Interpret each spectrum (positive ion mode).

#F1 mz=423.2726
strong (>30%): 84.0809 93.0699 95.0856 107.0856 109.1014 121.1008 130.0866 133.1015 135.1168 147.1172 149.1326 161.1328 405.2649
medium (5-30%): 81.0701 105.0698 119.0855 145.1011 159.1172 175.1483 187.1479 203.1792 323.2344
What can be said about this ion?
Fragments with one fitting formula: 161.1328 C12H17+, 159.1172 C12H15+, 149.1326 C11H17+, 147.1172 C11H15+, 145.1011 C11H13+, 135.1168 C10H15+, 133.1015 C10H13+, 130.0866 C6H12NO2+, 121.1008 C9H13+, 119.0855 C9H11+, 109.1014 C8H13+, 107.0856 C8H11+, 105.0698 C8H9+, 95.0856 C7H11+, 93.0699 C7H9+, 84.0809 C5H10N+, 81.0701 C6H9+. Possible markers: 84.0809 (lysine or pipecolate immonium). RT 292 s.

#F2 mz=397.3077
strong (>30%): 70.0655 [C4H8N+] 397.3056 [C22H41N2O4+ (precursor)]
medium (5-30%): 81.0701 [C6H9+] 87.0923 [C4H11N2+] 95.0855 [C7H11+] 107.0858 [C8H11+] 119.0851 [C9H11+] 159.1168 [C12H15+] 206.9090 211.1201 [C11H17NO3+•] 316.3133 332.2597 [C21H34NO2+] 377.3529 379.2953 [C22H39N2O3+]
What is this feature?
Ion formula probably C22H41N2O4+. A better scan would help confirm this. RT 285 s.

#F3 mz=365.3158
strong (>30%): 72.0810 [C4H10N+] 348.2899 [C22H38NO2+] 365.3167 [C22H41N2O2+ (precursor)]
medium (5-30%): 67.0546 [C5H7+] 70.0654 [C4H8N+] 81.0701 [C6H9+] 95.0855 [C7H11+] 109.1013 [C8H13+] 133.1008 [C10H13+] 349.2924
weak (<5%): 93.0698 [C7H9+] 98.0599 [C5H8NO+] 119.0855 [C9H11+] 121.1014 [C9H13+] 135.1165 [C10H15+]
Identity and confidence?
A weak lead: FA 18:3;O amide of putrescine, C22H40N2O2, [M+H]+. RT 277 s.

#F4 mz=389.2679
strong (>30%): 335.2368 [C24H31O+] 353.2475 [C24H33O2+] 371.2580 [C24H35O3+] 389.2684 [C24H37O4+ (precursor)]
medium (5-30%): 93.0700 [C7H9+] 95.0855 [C7H11+] 107.0855 [C8H11+] 119.0855 [C9H11+] 121.1012 [C9H13+] 123.0804 [C8H11O+] 133.1011 [C10H13+] 145.1012 [C11H13+] 157.1014 [C12H13+] 159.1171 [C12H15+] 175.1119 [C12H15O+] 199.1485 [C15H19+] 209.1324 [C16H17+] 211.1481 [C16H19+] 227.1434 [C16H19O+] 229.1590 [C16H21O+] 317.2265 [C24H29+] 372.2619
What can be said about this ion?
[M+H-2H2O]+ of C24H40O6; probably CC(CCC(=O)O)C1CCC2C3C(O)C(O)C4CC(O)CCC4(C)C3CC(O)C12C or a near isomer. Class: Steroids and steroid derivatives. RT 260 s.
Ranked candidates: 3beta,7alpha,12alpha-Trihydroxychol-5-en-24-oic Acid, CC(CCC(=O)O)C1CCC2C3C(O)C=C4CC(O)CCC4(C)C3CC(O)C12C as [M+H-H2O]+: 11%; CC(CCC(=O)O)C1CCC2C3C(O)C(O)C4CC(O)CCC4(C)C3CC(O)C12C as [M+H-2H2O]+: 5%; CC(CCC(=O)O)C1CCC2C3C(=O)C(O)C4CC(O)CCC4(C)C3CCC12C as [M+H-H2O]+: 4%; none of these: 80%

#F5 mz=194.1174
strong (>30%): 135.0441 [C8H7O2+] 194.1176 [C11H16NO2+ (precursor)]
medium (5-30%): 58.0656 [C3H8N+]
Identity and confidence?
[M]+ of C11H16NO2; best candidate, uncertain: (4-carboxyphenyl)methyl-trimethylazanium, C[N+](C)(C)Cc1ccc(C(=O)O)cc1. RT 260 s.
Ranked candidates for C11H16NO2 [M]+: (4-carboxyphenyl)methyl-trimethylazanium, C[N+](C)(C)Cc1ccc(C(=O)O)cc1: 58%; (3-carboxyphenyl)methyl-trimethylazanium, C[N+](C)(C)Cc1cccc(C(=O)O)c1: 6%; none of these: 36%

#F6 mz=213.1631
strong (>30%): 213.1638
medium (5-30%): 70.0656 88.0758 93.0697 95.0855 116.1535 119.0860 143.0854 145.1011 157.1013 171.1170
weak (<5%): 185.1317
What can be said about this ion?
Neutral losses: C2H4 to 185.1317, C3H6 to 171.1170, C4H8 to 157.1013, C5H8 to 145.1011. Fragments with one fitting formula: 171.1170 C13H15+, 157.1013 C12H13+, 145.1011 C11H13+, 143.0854 C11H11+, 119.0860 C9H11+, 95.0855 C7H11+, 93.0697 C7H9+. RT 259 s.

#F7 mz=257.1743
strong (>30%): 131.0854 [C10H11+] 171.1172 [C13H15+]
medium (5-30%): 81.0701 [C6H9+] 103.1039 117.0700 [C9H9+] 145.1012 [C11H13+] 157.1012 [C12H13+] 169.1004 [C13H13+] 173.1328 [C13H17+] 183.1165 197.1325 239.1793
Which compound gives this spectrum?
Ion formula probably C14H25O4+. RT 256 s.

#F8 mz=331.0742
strong (>30%): 228.0478 [C13H10NOS+]
medium (5-30%): 274.0533 [C14H12NO3S+] 331.0787 [C16H15N2O4S+ (precursor)]
Which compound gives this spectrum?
Ion formula probably C16H15N2O4S+. Class: Carboxylic acids and derivatives. RT 262 s.
Ranked candidates for C16H14N2O4S [M+H]+: CC(C(=O)NCC(=O)O)c1ccc2oc(-c3cccs3)nc2c1 (in silico): 12%; none of these: 88%

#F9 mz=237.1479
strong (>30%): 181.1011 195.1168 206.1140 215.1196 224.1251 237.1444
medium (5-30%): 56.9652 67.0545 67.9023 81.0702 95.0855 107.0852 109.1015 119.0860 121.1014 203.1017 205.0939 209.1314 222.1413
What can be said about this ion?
The ion is C14H21O3+. A better scan would help confirm this. Much of the strong signal is not assigned to this ion. RT 269 s.

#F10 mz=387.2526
strong (>30%): 387.2527 [C24H35O4+ (precursor)]
medium (5-30%): 81.0700 [C6H9+] 95.0856 [C7H11+] 105.0698 [C8H9+] 107.0854 [C8H11+] 109.1014 [C8H13+] 119.0850 [C9H11+] 121.1011 [C9H13+] 133.1011 [C10H13+] 135.0803 [C9H11O+] 135.1169 [C10H15+] 145.1012 [C11H13+] 147.1170 [C11H15+] 159.1172 [C12H15+] 163.1115 [C11H15O+] 175.1119 [C12H15O+] 185.1322 [C14H17+] 333.2204 [C24H29O+] 341.2468 [C23H33O2+] 351.2333 [C24H31O2+] 369.2442 370.2458
Identity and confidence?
C24H35O4+; most likely C24H34O4 as [M+H]+. No structure assigned. Class: Steroids and steroid derivatives. RT 289 s.

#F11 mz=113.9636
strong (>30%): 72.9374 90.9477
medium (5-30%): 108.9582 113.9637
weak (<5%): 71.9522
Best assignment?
Probably not a sample metabolite as such: iron adduct ion, FeC2H4NO+. RT 256 s.

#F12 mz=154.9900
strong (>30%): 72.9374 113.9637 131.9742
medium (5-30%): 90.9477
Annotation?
Likely inorganic or metal-containing ion. RT 302 s.

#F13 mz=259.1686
strong (>30%): 121.0647 [C8H9O+] 149.0595 [C9H9O2+] 206.1141 215.1189 224.1245 259.1696 [C17H23O2+ (precursor)]
medium (5-30%): 55.0547 [C4H7+] 56.9652 105.0701 [C8H9+] 117.0698 [C9H9+] 131.0858 [C10H11+] 145.1015 [C11H13+] 157.1015 [C12H13+] 159.1171 [C12H15+] 165.0546 171.1166 [C13H15+] 197.1084 199.1479 [C15H19+] 213.1638 [C16H21+] 223.1481 [C17H19+] 241.1586 [C17H21O+] 241.1947
What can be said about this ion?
Ion formula probably C17H23O2+. RT 271 s.

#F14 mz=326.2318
strong (>30%): 309.2571
medium (5-30%): 56.9652 81.0700 [C6H9+] 86.0965 [C5H12N+] 93.0700 [C7H9+] 95.0856 [C7H11+] 107.0858 [C8H11+] 109.1011 [C8H13+] 121.1013 [C9H13+] 133.1016 [C10H13+] 135.1170 [C10H15+] 145.1010 [C11H13+] 147.1163 [C11H15+] 149.1327 [C11H17+] 159.1169 [C12H15+] 161.1325 [C12H17+] 173.1327 [C13H17+] 175.1483 [C13H19+] 185.1331 199.1485 [C15H19+] 213.1645 [C16H21+] 310.2626
What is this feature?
Ion formula probably C18H32NO4+. RT 271 s.

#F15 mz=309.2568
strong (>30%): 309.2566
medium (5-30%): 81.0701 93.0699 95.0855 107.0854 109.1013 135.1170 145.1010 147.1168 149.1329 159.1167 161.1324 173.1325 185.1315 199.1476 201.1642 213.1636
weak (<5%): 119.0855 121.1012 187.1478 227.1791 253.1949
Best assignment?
Neutral losses: C4H8 to 253.1949. Fragments with one fitting formula: 173.1325 C13H17+, 161.1324 C12H17+, 159.1167 C12H15+, 149.1329 C11H17+, 147.1168 C11H15+, 145.1010 C11H13+, 135.1170 C10H15+, 121.1012 C9H13+, 119.0855 C9H11+, 109.1013 C8H13+, 107.0854 C8H11+, 95.0855 C7H11+, 93.0699 C7H9+, 81.0701 C6H9+. RT 270 s.

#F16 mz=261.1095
strong (>30%): 261.1096 [C13H18NaO4+ (precursor)]
medium (5-30%): 67.0547 [C5H7+] 79.0544 [C6H7+] 81.0701 [C6H9+] 93.0700 [C7H9+] 95.0857 [C7H11+] 107.0854 [C8H11+] 109.1012 [C8H13+] 119.0854 [C9H11+] 121.1012 [C9H13+] 133.1013 [C10H13+] 135.1169 [C10H15+] 145.1019 [C11H13+] 147.1171 [C11H15+] 159.1175 [C12H15+] 161.1324 243.2108
weak (<5%): 69.0701 [C5H9+] 105.0699 [C8H9+] 131.0854 [C10H11+] 149.1325 [C11H17+] 173.1328
What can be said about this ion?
C13H18NaO4+; most likely C13H18O4 as [M+Na]+. No structure assigned. RT 261 s.

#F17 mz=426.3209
strong (>30%): 337.2524 [C24H33O+] 355.2633 [C24H35O2+] 373.2755 [C24H37O3+]
medium (5-30%): 81.0700 [C6H9+] 91.9112 95.0855 [C7H11+] 109.1012 [C8H13+] 119.0856 [C9H11+] 121.1011 [C9H13+] 133.1009 [C10H13+] 135.1167 [C10H15+] 145.1010 [C11H13+] 147.1170 [C11H15+] 159.1170 [C12H15+] 161.1327 [C12H17+] 173.1324 [C13H17+] 175.1487 [C13H19+] 187.1483 [C14H19+] 199.1474 [C15H19+] 207.1383 [C13H19O2+]
weak (<5%): 107.0856 [C8H11+] 131.0857 [C10H11+]
What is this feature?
[M+NH4]+ of C24H40O5, probably Muricholic acid, CC(CCC(=O)O)C1CCC2C3C(O)C(O)C4CC(O)CCC4(C)C3CCC12C. Class: Steroids and steroid derivatives. RT 271 s.
Ranked candidates for C24H40O5 [M+NH4]+: Muricholic acid, CC(CCC(=O)O)C1CCC2C3C(O)C(O)C4CC(O)CCC4(C)C3CCC12C: 72%; CC(CCC(=O)O)C1CCC2C3C(O)CC4CC(O)CCC4(C)C3C(O)CC12C: 5%; none of these: 23%

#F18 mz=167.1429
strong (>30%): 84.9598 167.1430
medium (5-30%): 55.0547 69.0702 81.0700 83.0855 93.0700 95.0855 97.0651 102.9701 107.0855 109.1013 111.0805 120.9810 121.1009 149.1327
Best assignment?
The ion is C11H19O+. RT 266 s.

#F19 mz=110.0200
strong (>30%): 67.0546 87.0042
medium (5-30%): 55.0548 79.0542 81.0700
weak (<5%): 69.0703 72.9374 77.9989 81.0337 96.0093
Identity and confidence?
Probably not a sample metabolite as such: magnesium adduct ion, MgC2H4N3O+. A better scan would help confirm this. RT 286 s.

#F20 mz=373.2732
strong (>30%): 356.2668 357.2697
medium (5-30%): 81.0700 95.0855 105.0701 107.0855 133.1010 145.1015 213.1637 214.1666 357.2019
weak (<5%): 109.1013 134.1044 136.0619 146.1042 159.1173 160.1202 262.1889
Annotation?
Ion formula probably C24H37O3+. Much of the strong signal is not assigned to this ion. RT 258 s.

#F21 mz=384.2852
strong (>30%): 74.0716 384.2867 [C20H38N3O4+ (precursor)]
medium (5-30%): 81.0702 [C6H9+] 293.2099 311.2230 [C18H31O4+]
weak (<5%): 110.0607 [C6H8NO+] 142.0287 153.8446 207.1165 [C16H15+]
What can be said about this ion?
C20H38N3O4+; most likely C20H37N3O4 as [M+H]+. No structure assigned. RT 255 s.

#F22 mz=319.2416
strong (>30%): 209.1326 [C16H17+] 319.2421 [C24H31+ (precursor)]
medium (5-30%): 223.1480 [C17H19+] 263.1793 [C20H23+]
weak (<5%): 81.0700 [C6H9+] 95.0855 [C7H11+] 105.0698 [C8H9+] 119.0851 [C9H11+] 121.1012 [C9H13+] 159.1169 [C12H15+] 195.1173 [C15H15+] 211.1482 [C16H19+] 237.1638 [C18H21+] 277.1944 [C21H25+]
What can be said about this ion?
Ion formula probably C24H31+. RT 257 s.

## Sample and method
Source: Mus musculus
Mass spectrometer: Q Exactive
Time: day 48
Method: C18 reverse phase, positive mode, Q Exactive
Strain: C57BL/6N
Material: feces
Social defeat: SHC
Setting: chronic disruption of rhythms
Latitude and longitude as deposited: 40.10 N, 107.25 W
Treatment: vehicle (borate-buffered saline)
Data set: ONR Primary - Stool
